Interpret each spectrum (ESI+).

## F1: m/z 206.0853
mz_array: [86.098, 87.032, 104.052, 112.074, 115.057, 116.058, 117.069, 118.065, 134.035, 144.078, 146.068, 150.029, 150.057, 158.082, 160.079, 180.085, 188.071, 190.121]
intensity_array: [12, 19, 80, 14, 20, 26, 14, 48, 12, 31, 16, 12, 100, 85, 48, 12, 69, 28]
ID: Likely formula C8H15NO3S ([M+H]+, ion C8H16NO3S+). Elutes at 1.5 min.

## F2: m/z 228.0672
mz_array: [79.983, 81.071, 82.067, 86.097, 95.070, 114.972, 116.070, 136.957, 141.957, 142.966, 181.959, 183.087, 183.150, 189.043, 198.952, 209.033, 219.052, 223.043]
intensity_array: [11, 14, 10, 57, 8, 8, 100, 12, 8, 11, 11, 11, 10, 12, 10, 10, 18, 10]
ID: Likely formula C8H15NO3S ([M+Na]+, ion C8H15NNaO3S+). Class: Carboxylic acids and derivatives. This ion alone may not settle the call. Elutes at 1.5 min.
Peaks: 86.097 C5H12N+; 116.070 C5H10NO2+; 141.957 C2HNNaO3S+ (C6H14 lost)

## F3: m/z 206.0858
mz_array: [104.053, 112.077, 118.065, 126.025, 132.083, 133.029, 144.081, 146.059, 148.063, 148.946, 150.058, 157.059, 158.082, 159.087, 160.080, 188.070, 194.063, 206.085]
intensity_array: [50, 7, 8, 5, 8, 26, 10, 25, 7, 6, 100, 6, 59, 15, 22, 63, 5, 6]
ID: Tentatively N-propanoyl-methionine, CCC(=O)NC(CCSC)C(=O)O or a related isomer (C8H15NO3S, [M+H]+). A better scan would help confirm this. Elutes at 1.5 min.
Peaks: 104.053 C4H10NS+; 118.065 C8H8N+ (H8O3S lost); 150.058 C5H12NO2S+ (C3H4O lost); 158.082 C7H12NO3+ (CH4S lost); 160.080 C7H14NOS+ (CH2O2 lost); 206.085 precursor
Possible structures for C8H15NO3S [M+H]+ (probability): N-propanoyl-methionine, CCC(=O)NC(CCSC)C(=O)O, p=0.40; none of these, p=0.60

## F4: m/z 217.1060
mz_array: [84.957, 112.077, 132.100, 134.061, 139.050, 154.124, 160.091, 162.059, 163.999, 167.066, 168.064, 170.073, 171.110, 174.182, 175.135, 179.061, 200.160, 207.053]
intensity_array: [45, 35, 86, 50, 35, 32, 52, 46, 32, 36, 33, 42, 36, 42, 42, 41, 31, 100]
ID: Unknown. Elutes at 1.5 min.

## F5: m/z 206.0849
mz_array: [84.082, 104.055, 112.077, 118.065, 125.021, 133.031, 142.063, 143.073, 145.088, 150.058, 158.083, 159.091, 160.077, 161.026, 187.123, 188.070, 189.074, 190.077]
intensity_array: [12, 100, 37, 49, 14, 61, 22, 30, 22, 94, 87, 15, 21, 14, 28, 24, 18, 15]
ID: Composition C8H16NO3S+; not identified further. Elutes at 1.5 min.

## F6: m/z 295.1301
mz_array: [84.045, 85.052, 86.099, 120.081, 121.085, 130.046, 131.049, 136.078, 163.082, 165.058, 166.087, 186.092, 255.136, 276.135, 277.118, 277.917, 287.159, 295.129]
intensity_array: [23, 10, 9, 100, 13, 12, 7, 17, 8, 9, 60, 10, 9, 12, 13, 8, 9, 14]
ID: [M+H]+ of C14H18N2O5; best candidate, uncertain: Glutamylphenylalanine, NC(CCC(=O)NC(Cc1ccccc1)C(=O)O)C(=O)O. Class: Carboxylic acids and derivatives. Elutes at 1.5 min.
Peaks: 84.045 C4H6NO+; 120.081 C8H10N+; 131.049 C9H7O+; 166.087 C9H12NO2+; 186.092 C12H12NO+; 277.118 C14H17N2O4+ (H2O lost); 295.129 precursor
Possible structures for C14H18N2O5 [M+H]+ (probability): Glutamylphenylalanine, NC(CCC(=O)NC(Cc1ccccc1)C(=O)O)C(=O)O, p=0.56; none of these, p=0.44

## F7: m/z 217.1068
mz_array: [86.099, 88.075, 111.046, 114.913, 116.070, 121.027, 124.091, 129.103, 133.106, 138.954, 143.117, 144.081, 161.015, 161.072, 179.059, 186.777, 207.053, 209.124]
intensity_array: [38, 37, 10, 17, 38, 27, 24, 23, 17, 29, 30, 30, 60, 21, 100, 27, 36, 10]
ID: Small ions: 144.081 C10H10N+, 88.075 C4H10NO+. Elutes at 1.5 min.

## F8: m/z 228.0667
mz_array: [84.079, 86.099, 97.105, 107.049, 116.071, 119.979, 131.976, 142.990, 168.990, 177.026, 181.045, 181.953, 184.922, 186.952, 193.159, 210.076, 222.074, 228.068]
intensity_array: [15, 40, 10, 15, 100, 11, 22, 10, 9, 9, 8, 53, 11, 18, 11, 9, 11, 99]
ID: Composition C8H15NNaO3S+; not identified further. This ion alone may not settle the call. Elutes at 1.5 min.

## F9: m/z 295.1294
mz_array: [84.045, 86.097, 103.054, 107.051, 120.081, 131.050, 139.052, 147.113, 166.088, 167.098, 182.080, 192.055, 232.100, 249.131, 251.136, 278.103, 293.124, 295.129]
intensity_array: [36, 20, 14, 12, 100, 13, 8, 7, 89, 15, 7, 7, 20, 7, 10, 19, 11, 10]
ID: [M+H]+ of C14H18N2O5; best candidate, uncertain: Glutamylphenylalanine, NC(CCC(=O)NC(Cc1ccccc1)C(=O)O)C(=O)O. Class: Carboxylic acids and derivatives. Elutes at 1.6 min.
Peaks: 84.045 C4H6NO+; 86.097 C5H12N+; 103.054 C8H7+; 120.081 C8H10N+; 147.113 C6H15N2O2+; 278.103 C14H16NO5+ (NH3 lost); 295.129 precursor
Possible structures for C14H18N2O5 [M+H]+ (probability): Glutamylphenylalanine, NC(CCC(=O)NC(Cc1ccccc1)C(=O)O)C(=O)O, p=0.56; none of these, p=0.44

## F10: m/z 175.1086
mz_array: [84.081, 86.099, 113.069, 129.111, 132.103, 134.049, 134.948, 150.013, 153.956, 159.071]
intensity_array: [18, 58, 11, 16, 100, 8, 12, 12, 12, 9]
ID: Losses from the precursor: HNCO to 132.103. Small ions: 132.103 C6H14NO2+, 84.081 C5H10N+. Elutes at 1.6 min.

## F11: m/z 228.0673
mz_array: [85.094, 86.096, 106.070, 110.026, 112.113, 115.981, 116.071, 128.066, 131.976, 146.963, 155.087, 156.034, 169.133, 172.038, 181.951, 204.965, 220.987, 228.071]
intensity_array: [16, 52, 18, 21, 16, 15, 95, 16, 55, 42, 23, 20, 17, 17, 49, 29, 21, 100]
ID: Small ions: 116.071 C5H10NO2+, 86.096 C5H12N+. Elutes at 1.6 min.

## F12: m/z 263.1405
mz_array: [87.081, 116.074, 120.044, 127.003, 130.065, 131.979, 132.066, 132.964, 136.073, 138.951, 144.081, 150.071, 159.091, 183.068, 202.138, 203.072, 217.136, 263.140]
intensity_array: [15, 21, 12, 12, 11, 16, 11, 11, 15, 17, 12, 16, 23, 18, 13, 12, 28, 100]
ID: Losses from the precursor: CH2O2 to 217.136. Small ions: 159.091 C10H11N2+, 144.081 C10H10N+, 132.066 C5H10NO3+, 130.065 C9H8N+, 87.081 C5H11O+. Elutes at 1.6 min.

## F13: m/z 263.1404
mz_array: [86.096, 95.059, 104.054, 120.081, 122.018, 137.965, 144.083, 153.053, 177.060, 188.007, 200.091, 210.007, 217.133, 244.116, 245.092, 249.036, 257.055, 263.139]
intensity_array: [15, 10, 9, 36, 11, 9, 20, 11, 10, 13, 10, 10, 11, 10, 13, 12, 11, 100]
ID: Small ions: 120.081 C8H10N+, 86.096 C5H12N+. Elutes at 1.6 min.

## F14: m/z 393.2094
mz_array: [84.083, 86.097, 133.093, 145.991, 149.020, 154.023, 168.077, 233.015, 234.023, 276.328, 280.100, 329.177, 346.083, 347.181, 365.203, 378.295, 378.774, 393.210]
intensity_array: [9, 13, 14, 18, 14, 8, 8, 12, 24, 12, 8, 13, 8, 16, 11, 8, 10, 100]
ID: Small ions: 168.077 C7H10N3O2+, 86.097 C5H12N+. Elutes at 1.6 min.

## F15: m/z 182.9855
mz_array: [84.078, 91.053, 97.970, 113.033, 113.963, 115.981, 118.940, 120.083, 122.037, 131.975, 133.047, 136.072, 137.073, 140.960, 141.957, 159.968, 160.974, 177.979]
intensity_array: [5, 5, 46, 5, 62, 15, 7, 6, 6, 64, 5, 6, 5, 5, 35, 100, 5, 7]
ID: Likely inorganic or metal-containing ion. Elutes at 1.6 min.

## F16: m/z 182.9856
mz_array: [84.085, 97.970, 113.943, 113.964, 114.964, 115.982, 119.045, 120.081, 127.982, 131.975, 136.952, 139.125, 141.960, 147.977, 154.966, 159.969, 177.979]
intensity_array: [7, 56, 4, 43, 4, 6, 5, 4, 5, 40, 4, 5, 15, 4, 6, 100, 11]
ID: Likely inorganic or metal-containing ion. Elutes at 1.6 min.

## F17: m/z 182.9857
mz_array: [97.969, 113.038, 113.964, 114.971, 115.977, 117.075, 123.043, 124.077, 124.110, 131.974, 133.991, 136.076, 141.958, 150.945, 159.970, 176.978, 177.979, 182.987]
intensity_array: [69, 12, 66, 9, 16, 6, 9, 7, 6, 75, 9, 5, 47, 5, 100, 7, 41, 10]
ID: Likely inorganic or metal-containing ion. Elutes at 1.6 min.

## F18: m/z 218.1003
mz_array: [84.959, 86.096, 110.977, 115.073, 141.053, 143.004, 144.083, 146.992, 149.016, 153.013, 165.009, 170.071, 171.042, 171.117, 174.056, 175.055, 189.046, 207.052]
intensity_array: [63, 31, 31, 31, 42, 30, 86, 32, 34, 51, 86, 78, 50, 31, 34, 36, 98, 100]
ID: Small ions: 171.117 C13H15+, 86.096 C5H12N+. Elutes at 1.6 min.

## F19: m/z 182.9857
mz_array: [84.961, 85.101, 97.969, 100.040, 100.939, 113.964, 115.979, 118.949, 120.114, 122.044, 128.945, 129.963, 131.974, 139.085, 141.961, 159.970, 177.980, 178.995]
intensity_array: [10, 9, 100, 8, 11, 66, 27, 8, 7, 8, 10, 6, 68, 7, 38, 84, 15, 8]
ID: Likely inorganic or metal-containing ion. Elutes at 1.7 min.

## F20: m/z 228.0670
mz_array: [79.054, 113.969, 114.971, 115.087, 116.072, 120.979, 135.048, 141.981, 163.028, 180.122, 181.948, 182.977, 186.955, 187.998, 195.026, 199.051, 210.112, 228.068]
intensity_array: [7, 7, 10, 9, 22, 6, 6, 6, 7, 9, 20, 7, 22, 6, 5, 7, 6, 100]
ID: Small ions: 79.054 C6H7+. Elutes at 1.7 min.

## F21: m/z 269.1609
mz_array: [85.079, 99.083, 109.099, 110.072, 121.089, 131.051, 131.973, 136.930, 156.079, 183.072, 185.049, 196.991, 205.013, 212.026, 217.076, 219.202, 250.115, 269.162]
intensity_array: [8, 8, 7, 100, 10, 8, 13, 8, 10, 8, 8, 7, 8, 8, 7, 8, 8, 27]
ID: Likely formula C12H20N4O3 ([M+H]+, ion C12H21N4O3+). Class: Carboxylic acids and derivatives. A better scan would help confirm this. Elutes at 1.7 min.
Peaks: 110.072 C5H8N3+; 269.162 precursor
Possible structures for C12H20N4O3 [M+H]+ (probability): Histidinyl-Leucine, CC(C)CC(NC(=O)C(N)Cc1c[nH]cn1)C(=O)O, p=0.17; Histidinyl-Isoleucine, CCC(C)C(NC(=O)C(N)Cc1c[nH]cn1)C(=O)O, p=0.12; none of these, p=0.71

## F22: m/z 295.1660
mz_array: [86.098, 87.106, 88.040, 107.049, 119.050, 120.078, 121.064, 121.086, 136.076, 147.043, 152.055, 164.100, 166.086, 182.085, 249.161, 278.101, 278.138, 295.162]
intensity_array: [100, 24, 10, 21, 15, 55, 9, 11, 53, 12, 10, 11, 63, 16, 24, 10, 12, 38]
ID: Likely formula C15H22N2O4 ([M+H]+, ion C15H23N2O4+). Class: Carboxylic acids and derivatives. Elutes at 1.8 min.
Peaks: 88.040 C3H6NO2+; 107.049 C7H7O+; 119.050 C8H7O+; 121.064 C8H9O+; 121.086 C5H13O3+; 136.076 C8H10NO+; 166.086 C9H12NO2+; 182.085 C12H10N2+•; 249.161 C14H21N2O2+ (CH2O2 lost); 278.138 C15H20NO4+ (NH3 lost)

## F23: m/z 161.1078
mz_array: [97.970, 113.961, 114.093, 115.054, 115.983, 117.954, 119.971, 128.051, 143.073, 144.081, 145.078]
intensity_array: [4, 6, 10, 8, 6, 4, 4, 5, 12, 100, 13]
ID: Likely formula C10H12N2 ([M+H]+, ion C10H13N2+). A better scan would help confirm this. Elutes at 1.8 min.
Peaks: 115.054 C9H7+ (CH6N2 lost); 143.073 C10H9N+•; 144.081 C10H10N+ (NH3 lost)
Possible structures for C10H12N2 [M+H]+ (probability): Anatabine, C1=CCC(c2cccnc2)NC1, p=0.06; Tryptamine, NCCc1c[nH]c2ccccc12, p=0.04; none of these, p=0.90

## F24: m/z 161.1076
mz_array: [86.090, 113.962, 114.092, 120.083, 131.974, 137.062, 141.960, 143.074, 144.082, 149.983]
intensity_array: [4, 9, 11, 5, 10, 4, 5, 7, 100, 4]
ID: Likely formula C10H12N2 ([M+H]+, ion C10H13N2+). Elutes at 1.8 min.

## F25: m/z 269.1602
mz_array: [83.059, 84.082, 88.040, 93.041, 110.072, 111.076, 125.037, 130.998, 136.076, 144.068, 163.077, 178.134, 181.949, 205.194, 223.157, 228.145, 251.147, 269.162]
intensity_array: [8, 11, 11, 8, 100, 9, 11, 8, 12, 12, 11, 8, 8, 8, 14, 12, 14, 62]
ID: Tentatively Histidinyl-Isoleucine, CCC(C)C(NC(=O)C(N)Cc1c[nH]cn1)C(=O)O or a related isomer (C12H20N4O3, [M+H]+). Class: Carboxylic acids and derivatives. Elutes at 1.8 min.
Peaks: 84.082 C5H10N+; 88.040 C3H6NO2+; 110.072 C5H8N3+; 136.076 C8H10NO+; 144.068 C9H8N2+•; 178.134 C10H16N3+ (C2H5NO3 lost); 223.157 C11H19N4O+ (CH2O2 lost); 269.162 precursor
Possible structures for C12H20N4O3 [M+H]+ (probability): Histidinyl-Leucine, CC(C)CC(NC(=O)C(N)Cc1c[nH]cn1)C(=O)O, p=0.15; Histidinyl-Isoleucine, CCC(C)C(NC(=O)C(N)Cc1c[nH]cn1)C(=O)O, p=0.08; none of these, p=0.77

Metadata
Organism: Homo sapiens
Acquired on: maXis
Study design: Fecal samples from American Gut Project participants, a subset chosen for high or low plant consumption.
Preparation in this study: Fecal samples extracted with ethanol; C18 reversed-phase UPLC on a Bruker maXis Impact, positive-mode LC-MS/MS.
Method: C18 RP-UPLC, Bruker maXis Impact, positive mode
Extract: ethanol
Material: feces
Data set: AGP high/low plant consumption subset
Repository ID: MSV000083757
